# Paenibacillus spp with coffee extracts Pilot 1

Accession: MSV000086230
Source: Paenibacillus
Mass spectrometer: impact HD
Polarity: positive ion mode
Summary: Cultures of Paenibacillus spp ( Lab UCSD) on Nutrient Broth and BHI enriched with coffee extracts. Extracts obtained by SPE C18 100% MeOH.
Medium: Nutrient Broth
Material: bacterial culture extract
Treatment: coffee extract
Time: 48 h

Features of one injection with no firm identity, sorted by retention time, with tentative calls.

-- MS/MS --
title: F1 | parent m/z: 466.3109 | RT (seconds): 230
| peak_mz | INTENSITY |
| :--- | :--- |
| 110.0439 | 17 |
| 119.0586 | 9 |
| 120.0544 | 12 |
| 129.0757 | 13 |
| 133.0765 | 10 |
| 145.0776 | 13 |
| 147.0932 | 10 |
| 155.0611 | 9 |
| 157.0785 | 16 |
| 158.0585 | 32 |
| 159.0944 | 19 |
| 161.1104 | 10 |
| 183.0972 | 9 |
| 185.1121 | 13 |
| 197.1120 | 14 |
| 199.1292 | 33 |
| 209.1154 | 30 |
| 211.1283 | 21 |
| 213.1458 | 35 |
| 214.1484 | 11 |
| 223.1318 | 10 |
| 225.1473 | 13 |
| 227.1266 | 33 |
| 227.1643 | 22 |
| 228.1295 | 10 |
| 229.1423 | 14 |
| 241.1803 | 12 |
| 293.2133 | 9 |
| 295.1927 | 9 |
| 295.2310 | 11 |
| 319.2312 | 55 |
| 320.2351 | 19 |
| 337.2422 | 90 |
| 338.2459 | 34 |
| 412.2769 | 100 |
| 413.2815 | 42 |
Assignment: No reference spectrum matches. No formula scored well. Neutral losses: 3 H2O to 412.2769. By mass alone: 133.0765 C8H9N2+.

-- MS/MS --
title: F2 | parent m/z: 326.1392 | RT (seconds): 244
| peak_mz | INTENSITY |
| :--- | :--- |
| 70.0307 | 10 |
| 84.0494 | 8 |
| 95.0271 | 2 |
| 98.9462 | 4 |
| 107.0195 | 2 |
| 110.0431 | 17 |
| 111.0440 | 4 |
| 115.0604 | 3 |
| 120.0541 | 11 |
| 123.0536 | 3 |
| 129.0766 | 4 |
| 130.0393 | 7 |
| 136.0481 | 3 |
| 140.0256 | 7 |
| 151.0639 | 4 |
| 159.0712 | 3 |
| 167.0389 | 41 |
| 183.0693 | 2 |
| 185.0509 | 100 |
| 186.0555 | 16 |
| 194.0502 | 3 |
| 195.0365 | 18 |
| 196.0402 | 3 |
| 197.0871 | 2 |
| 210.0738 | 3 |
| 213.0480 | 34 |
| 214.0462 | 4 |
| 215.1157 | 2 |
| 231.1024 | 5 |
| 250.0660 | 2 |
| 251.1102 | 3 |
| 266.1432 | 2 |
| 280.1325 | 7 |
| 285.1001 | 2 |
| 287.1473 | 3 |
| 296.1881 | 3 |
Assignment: Ion formula probably C19H20NO4+. This scan alone may not settle the call. Much of the strong signal is not assigned to this ion.

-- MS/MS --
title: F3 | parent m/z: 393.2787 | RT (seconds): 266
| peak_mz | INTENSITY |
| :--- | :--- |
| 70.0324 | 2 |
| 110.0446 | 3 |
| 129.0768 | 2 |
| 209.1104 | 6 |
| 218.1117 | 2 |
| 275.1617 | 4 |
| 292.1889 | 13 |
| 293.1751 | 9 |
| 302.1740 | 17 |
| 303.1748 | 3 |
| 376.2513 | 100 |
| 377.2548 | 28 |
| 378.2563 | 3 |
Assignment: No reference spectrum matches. Tentative formulas, best first: C19H41N2O4S+ (score 0.39, explains 40%). Neutral losses: NH3 to 376.2513.

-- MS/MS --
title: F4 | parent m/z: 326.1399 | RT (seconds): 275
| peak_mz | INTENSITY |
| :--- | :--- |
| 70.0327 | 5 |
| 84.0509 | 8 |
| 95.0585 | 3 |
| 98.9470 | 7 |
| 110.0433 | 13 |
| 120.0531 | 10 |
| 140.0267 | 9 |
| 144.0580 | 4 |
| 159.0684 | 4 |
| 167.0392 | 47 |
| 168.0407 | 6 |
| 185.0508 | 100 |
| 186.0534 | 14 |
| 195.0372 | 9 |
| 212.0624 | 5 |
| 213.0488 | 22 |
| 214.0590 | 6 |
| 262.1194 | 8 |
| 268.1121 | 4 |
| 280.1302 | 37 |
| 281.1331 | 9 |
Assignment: Ion formula probably C19H20NO4+. Much of the strong signal is not assigned to this ion.

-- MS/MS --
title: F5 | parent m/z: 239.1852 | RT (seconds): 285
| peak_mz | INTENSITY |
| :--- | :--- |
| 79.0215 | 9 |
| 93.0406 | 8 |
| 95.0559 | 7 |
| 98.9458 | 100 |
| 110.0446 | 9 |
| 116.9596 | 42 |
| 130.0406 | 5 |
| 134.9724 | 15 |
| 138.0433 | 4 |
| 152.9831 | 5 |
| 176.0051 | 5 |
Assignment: Likely inorganic or metal-containing ion.

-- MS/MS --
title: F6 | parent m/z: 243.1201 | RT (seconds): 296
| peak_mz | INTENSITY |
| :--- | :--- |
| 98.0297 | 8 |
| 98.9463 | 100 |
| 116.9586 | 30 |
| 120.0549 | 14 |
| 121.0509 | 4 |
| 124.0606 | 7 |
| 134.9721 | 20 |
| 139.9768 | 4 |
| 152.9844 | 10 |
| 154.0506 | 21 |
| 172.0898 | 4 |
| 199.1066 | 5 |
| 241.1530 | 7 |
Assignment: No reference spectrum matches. No formula scored well.

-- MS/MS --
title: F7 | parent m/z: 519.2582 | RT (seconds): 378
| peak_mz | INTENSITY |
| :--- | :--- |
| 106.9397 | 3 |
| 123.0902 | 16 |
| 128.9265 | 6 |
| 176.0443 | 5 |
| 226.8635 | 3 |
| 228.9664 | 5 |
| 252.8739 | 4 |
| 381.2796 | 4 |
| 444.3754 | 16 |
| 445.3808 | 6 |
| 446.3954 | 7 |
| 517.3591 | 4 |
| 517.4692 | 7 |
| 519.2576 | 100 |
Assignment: Ion formula probably C27H34F3N4O3+. This scan alone may not settle the call.

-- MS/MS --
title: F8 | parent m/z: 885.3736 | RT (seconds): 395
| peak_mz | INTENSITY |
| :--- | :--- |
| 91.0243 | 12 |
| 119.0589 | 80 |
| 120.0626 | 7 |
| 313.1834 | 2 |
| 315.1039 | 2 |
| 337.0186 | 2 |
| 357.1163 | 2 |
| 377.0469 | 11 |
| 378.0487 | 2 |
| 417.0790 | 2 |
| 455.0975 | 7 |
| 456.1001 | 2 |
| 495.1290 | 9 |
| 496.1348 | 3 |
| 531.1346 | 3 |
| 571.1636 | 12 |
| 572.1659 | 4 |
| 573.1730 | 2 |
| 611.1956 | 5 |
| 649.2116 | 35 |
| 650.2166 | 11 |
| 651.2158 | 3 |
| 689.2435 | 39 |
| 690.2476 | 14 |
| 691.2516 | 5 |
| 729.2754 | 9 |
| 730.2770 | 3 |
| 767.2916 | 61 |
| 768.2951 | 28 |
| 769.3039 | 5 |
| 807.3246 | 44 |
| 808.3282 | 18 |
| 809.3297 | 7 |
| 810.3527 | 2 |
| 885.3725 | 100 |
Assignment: Ion formula probably C42H61O20+. This ion alone may not settle the call.
